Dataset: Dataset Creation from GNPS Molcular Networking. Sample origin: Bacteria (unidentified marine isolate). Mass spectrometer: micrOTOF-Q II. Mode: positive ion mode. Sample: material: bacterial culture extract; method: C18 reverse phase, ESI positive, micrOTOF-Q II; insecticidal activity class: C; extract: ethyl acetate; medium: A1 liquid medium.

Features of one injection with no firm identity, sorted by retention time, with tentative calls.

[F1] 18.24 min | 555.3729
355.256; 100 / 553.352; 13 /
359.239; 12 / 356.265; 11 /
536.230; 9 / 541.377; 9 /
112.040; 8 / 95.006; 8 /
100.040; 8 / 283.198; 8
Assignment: Fragments with one fitting formula: 112.040 C5H6NO2+, 100.040 C4H6NO2+. Formula: undetermined. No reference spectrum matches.

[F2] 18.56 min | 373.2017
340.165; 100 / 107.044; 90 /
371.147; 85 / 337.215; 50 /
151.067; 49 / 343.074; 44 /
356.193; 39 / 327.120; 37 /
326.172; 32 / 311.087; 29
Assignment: Formula: undetermined. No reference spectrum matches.

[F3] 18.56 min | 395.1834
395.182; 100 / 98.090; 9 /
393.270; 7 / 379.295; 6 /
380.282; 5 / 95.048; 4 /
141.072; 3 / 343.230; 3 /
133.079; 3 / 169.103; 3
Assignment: Formula: undetermined. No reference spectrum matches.

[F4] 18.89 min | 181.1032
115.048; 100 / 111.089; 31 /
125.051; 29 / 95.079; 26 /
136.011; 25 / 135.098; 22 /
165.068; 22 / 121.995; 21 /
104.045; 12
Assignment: Precursor loses CH2O2 to 135.098. Formula: undetermined. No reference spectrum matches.

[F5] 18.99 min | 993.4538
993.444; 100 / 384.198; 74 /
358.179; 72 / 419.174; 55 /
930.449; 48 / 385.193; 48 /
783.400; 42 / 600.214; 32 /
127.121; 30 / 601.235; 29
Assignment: Fragments with one fitting formula: 127.121 C7H15N2+. Formula: undetermined. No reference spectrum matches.

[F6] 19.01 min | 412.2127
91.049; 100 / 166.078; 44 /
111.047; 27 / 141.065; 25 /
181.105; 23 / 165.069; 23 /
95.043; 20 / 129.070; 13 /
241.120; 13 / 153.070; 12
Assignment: Ion formula probably C24H30NO5+. Some main peaks are unassigned, so the spectrum may be mixed.

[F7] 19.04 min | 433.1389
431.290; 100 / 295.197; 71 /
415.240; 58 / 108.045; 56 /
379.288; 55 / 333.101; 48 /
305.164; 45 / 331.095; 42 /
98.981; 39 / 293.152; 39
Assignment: Ion formula probably C24H26KO5+. Another ion of the same compound would help confirm this. Some main peaks are unassigned, so the spectrum may be mixed.

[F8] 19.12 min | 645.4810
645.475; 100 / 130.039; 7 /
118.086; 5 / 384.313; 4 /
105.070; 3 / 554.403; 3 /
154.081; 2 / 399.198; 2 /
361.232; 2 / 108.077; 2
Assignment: Fragments with one fitting formula: 118.086 C5H12NO2+. Formula: undetermined. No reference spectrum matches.

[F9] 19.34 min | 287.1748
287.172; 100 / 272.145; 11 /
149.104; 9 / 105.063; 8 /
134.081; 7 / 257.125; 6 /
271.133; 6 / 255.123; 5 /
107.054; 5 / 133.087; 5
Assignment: Fragments with one fitting formula: 105.063 C3H9N2O2+. Formula: undetermined. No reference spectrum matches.

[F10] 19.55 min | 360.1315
314.127; 100 (C20H16N3O+ (CH2O2 lost)) / 360.135; 61 (C21H18N3O3+ precursor) /
315.132; 26 / 167.060; 9 (C11H7N2+) /
140.048; 7 (C10H6N+) / 316.136; 4 /
103.051; 2 / 296.121; 2
Assignment: Tentatively O=C(NC(Cc1ccccc1)C(=O)O)c1nccc2c1[nH]c1ccccc12 (C21H17N3O3, [M+H]+). Estimated probability 0.65.
Candidates for C21H17N3O3 [M+H]+, with the chance of each: O=C(NC(Cc1ccccc1)C(=O)O)c1nccc2c1[nH]c1ccccc12 0.65; O=C(NC(Cc1ccccc1)C(=O)O)c1cc2c(cn1)[nH]c1ccccc12 0.04; something else 0.31

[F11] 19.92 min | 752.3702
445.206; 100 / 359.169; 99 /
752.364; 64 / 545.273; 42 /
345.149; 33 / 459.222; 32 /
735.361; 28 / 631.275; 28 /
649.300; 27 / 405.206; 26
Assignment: Candidate ion formulas, none certain: C34H58NO17+ (score 0.28, explains 100%). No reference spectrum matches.

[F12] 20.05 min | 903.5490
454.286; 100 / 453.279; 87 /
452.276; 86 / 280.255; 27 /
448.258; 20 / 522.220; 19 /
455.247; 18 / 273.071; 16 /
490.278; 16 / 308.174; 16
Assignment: Likely the lipid LPE 16:1 (C21H42NO7P, [2M+H]+). Another ion of the same compound would help confirm this. Estimated probability 0.77.

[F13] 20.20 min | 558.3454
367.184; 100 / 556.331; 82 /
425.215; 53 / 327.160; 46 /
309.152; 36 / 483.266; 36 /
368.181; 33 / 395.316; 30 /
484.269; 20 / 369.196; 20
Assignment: Formula: undetermined. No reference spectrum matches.

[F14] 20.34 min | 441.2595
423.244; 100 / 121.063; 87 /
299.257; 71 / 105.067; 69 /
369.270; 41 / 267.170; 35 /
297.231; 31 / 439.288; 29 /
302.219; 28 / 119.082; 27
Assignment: Precursor loses H2O to 423.244. Formula: undetermined. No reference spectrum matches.

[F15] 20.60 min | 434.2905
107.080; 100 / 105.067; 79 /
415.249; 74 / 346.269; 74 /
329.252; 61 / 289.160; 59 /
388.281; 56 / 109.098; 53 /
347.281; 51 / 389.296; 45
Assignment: Ion formula probably C25H40NO5+.

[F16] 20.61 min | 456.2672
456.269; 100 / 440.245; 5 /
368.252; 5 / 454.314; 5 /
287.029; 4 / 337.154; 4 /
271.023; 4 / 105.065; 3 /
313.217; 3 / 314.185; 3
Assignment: Ion formula probably C25H39NNaO5+. Another ion of the same compound would help confirm this.

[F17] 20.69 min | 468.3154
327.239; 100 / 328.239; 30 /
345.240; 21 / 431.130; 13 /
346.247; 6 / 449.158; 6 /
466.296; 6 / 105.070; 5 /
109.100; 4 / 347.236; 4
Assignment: Candidate ion formulas, none certain: C26H46NO4S+ (score 0.28, explains 69%). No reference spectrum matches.

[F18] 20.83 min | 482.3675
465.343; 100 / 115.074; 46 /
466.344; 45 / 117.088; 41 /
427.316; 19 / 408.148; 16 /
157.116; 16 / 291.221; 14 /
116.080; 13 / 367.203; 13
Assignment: Formula: undetermined. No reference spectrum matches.

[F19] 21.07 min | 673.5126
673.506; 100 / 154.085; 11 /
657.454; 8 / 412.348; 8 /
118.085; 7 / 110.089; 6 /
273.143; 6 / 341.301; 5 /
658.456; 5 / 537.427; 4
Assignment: Fragments with one fitting formula: 118.085 C5H12NO2+. Formula: undetermined. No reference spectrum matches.

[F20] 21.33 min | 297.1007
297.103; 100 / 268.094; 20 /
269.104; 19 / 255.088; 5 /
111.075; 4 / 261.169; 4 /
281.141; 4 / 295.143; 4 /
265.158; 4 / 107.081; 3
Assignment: Precursor loses CO to 269.104, C2H2O to 255.088. Formula: undetermined. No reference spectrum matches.

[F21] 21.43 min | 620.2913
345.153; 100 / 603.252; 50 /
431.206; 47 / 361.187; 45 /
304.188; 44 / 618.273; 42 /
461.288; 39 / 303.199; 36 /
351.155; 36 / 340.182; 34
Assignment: Formula: undetermined. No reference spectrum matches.

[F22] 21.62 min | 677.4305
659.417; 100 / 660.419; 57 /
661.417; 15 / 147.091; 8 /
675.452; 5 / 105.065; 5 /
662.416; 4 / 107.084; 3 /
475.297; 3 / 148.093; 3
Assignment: Precursor loses H2O to 659.417. Candidate ion formulas, none certain: C44H57N2O4+ (score 0.09, explains 77%). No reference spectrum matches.

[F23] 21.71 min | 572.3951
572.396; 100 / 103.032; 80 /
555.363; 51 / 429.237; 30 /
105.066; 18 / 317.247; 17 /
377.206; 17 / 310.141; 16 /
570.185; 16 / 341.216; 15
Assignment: Precursor loses NH3 to 555.363. Formula: undetermined. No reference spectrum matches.

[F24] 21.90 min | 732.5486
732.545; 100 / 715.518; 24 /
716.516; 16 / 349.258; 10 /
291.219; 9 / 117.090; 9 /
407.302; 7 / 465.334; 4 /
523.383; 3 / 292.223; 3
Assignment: Precursor loses NH3 to 715.518. Candidate ion formulas, none certain: C40H79NO8P+ (score 0.18, explains 94%). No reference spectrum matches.

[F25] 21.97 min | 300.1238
300.122; 100 (C17H18NO4+ precursor) / 115.053; 24 (C9H7+) /
258.110; 13 (C15H16NO3+ (C2H2O lost)) / 171.044; 6 (C11H7O2+) /
298.343; 5 / 284.178; 4 /
170.057; 4 (C11H8NO+) / 259.131; 3 /
95.087; 3 / 116.051; 3 (C8H6N+)
Assignment: Likely formula C17H17NO4 ([M+H]+, ion C17H18NO4+). Estimated probability 0.79.

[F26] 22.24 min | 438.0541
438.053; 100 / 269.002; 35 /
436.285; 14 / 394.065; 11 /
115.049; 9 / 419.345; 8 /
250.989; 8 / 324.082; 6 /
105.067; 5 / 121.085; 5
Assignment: Precursor loses CO2 to 394.065. Fragments with one fitting formula: 121.085 C5H13O3+. Formula: undetermined. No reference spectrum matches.

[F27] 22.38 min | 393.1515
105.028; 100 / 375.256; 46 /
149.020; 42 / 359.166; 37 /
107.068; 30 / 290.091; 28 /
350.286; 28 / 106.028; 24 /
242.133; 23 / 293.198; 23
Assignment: Fragments with one fitting formula: 107.068 C4H11O3+. Formula: undetermined. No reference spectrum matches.

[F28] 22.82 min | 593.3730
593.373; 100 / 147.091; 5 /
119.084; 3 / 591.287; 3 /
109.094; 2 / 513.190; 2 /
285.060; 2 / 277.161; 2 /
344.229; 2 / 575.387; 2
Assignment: Formula: undetermined. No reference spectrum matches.

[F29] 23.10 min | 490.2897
447.246; 100 (C20H41NaO7P+ (C2H5N lost)) / 490.291; 32 (C22H46NNaO7P+ precursor) /
448.249; 18 / 429.233; 14 (C20H39NaO6P+ (C2H7NO lost)) /
327.285; 5 (C20H39O3+) / 430.240; 3
Assignment: A weak lead: LPE 17:0, C22H46NO7P, [M+Na]+. Estimated probability 0.54.

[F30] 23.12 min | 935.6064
468.304; 100 / 469.309; 77 /
327.283; 39 / 470.309; 33 /
328.288; 29 / 451.293; 13 /
471.305; 12 / 528.245; 7 /
530.624; 7 / 573.611; 6 (C39H77N2+)
Assignment: Ion formula probably C44H93N2O14P2+. Another ion of the same compound would help confirm this. Estimated probability 0.83.
